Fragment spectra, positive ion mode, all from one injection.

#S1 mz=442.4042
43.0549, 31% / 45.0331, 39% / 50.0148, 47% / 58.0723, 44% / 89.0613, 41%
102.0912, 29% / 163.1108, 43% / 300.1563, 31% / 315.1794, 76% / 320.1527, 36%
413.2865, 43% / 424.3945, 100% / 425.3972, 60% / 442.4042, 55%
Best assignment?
Mass differences fit H2O to 424.3945. Small ions: 163.1108 C11H15O+, 45.0331 C2H5O+. Formula: undetermined. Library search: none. tR 15.3 min. Collision energy 20.

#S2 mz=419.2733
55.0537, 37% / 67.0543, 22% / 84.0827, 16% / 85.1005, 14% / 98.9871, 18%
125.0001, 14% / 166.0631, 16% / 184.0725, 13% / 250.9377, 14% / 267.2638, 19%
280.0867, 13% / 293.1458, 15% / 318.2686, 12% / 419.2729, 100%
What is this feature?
Small ions: 85.1005 C6H13+, 67.0543 C5H7+, 55.0537 C4H7+. Formula: undetermined. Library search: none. tR 15.3 min. Collision energy 20.

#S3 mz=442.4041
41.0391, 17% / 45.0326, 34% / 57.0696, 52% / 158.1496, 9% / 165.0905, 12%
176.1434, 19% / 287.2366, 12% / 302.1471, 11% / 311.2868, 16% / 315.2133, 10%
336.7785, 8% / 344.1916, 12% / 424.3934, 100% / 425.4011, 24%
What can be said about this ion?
Mass differences fit H2O to 424.3934. Small ions: 57.0696 C4H9+, 45.0326 C2H5O+. Candidate ion formulas, none certain: C27H56NOS+ (39% of fragment height). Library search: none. tR 15.3 min. Collision energy 20.

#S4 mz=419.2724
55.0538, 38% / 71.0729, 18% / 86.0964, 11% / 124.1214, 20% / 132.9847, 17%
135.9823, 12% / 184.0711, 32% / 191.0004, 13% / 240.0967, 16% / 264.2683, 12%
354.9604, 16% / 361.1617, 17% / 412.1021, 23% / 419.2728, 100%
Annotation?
Small ions: 55.0538 C4H7+. Formula: undetermined. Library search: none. tR 15.3 min. Collision energy 20.

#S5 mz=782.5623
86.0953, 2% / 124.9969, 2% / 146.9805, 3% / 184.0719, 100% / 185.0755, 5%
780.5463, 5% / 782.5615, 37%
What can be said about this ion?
Best ion formula, uncertain: C44H81NO8P+. Likely class: Glycerophospholipids. Estimated probability 0.70. tR 15.3 min. Collision energy 20.
Peak assignments: 184.0719 C5H15NO4P+; 782.5615 C44H81NO8P+ precursor

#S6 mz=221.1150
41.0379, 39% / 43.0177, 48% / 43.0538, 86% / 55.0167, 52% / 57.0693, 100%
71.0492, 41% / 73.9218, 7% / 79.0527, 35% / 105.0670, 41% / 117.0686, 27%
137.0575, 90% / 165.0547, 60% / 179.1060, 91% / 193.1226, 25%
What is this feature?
Best ion formula, uncertain: C13H17O3+. Estimated probability 0.75. tR 15.3 min. Collision energy 20.
Peak assignments: 41.0379 C3H5+; 43.0177 C2H3O+; 43.0538 C3H7+; 55.0167 C3H3O+; 57.0693 C4H9+; 71.0492 C4H7O+; 79.0527 C6H7+; 117.0686 C9H9+; 179.1060 C11H15O2+

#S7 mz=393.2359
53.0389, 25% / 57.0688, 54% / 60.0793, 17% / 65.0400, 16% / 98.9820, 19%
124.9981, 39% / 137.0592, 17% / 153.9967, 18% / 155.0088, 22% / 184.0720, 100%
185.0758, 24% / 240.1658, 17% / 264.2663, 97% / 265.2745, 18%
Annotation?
Small ions: 137.0592 C8H9O2+. Formula: undetermined. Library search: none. tR 15.3 min. Collision energy 20.

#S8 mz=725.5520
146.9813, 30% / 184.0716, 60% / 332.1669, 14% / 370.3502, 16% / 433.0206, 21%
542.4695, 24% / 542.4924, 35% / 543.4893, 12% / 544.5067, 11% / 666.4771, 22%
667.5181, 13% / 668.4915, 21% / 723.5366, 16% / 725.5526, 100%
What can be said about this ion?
Best ion formula, uncertain: C41H78N2O6P+. This scan alone may not settle the call. tR 15.3 min. Collision energy 20.

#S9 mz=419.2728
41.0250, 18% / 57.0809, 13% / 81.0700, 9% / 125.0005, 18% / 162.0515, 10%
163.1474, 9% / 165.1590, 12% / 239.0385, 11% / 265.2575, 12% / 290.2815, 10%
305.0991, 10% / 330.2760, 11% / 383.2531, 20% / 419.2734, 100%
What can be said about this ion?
Mass differences fit 2 H2O to 383.2531. Small ions: 163.1474 C12H19+. Formula: undetermined. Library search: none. tR 15.3 min. Collision energy 20.

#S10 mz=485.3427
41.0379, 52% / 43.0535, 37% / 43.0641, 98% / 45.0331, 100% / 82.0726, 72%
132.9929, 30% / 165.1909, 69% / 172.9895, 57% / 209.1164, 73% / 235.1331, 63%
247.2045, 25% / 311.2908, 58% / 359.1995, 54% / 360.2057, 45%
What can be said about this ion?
Small ions: 45.0331 C2H5O+, 43.0535 C3H7+, 41.0379 C3H5+. Formula: undetermined. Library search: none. tR 15.3 min. Collision energy 20.

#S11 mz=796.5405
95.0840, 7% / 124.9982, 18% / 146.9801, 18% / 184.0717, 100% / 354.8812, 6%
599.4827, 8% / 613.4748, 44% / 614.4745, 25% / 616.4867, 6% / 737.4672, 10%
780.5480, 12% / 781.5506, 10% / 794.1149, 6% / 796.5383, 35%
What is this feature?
Best ion formula, uncertain: C42H80NNaO9P+. Estimated probability 0.64. tR 15.3 min. Collision energy 20.
Peak assignments: 95.0840 C7H11+; 146.9801 C2H5NaO4P+; 614.4745 C37H68NaO3P+•; 616.4867 C36H67NNaO5+; 737.4672 C39H71NaO9P+; 796.5383 C42H80NNaO9P+ precursor

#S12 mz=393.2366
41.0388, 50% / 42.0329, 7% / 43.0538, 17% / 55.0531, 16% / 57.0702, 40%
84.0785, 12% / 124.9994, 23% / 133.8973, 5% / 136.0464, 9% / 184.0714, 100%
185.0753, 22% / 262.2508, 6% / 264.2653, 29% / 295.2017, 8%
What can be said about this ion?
Small ions: 43.0538 C3H7+, 41.0388 C3H5+. Formula: undetermined. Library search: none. The spectrum may be mixed. tR 15.3 min. Collision energy 20.

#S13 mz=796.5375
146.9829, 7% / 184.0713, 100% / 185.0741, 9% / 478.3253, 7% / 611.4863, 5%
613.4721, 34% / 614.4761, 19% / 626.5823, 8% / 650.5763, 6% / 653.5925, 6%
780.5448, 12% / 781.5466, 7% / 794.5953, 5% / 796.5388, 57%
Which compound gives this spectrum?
Best ion formula, uncertain: C42H80NNaO9P+. Estimated probability 0.64. tR 15.3 min. Collision energy 20.
Peak assignments: 146.9829 C4H4O4P+; 478.3253 C24H49NO6P+; 796.5388 C42H80NNaO9P+ precursor

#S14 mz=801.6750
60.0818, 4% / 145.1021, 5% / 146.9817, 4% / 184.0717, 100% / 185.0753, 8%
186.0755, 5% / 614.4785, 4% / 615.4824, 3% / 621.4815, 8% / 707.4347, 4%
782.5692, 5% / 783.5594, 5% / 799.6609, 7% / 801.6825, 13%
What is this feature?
Tentatively the lipid SM 41:1;O2 (C46H93N2O6P, [M+H]+). Estimated probability 0.64. The spectrum may be mixed. tR 15.3 min. Collision energy 20.
Peak assignments: 184.0717 C5H15NO4P+; 801.6825 C46H94N2O6P+ precursor

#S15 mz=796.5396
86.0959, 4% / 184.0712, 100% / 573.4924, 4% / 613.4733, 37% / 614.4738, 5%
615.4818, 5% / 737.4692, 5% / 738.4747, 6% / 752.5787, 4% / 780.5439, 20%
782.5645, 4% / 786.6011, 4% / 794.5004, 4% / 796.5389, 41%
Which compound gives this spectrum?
Best ion formula, uncertain: C42H80NNaO9P+. Estimated probability 0.64. tR 15.3 min. Collision energy 20.
Peak assignments: 615.4818 C37H69NaO3P+; 737.4692 C39H71NaO9P+; 796.5389 C42H80NNaO9P+ precursor

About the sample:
Source: Homo sapiens
Mass spectrometer: Bruker TIMS tof MS
Study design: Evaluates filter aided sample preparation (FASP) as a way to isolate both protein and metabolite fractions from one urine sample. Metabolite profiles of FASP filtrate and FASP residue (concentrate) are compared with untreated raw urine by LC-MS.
Sample metadata: material: urine; extract: FASP residue (concentrate); chromatography: Reversed phase; Bruker Intensity Solo 1.8 C18-2 (2.1 × 100 mm 1.8 μm 90 Å)
Title: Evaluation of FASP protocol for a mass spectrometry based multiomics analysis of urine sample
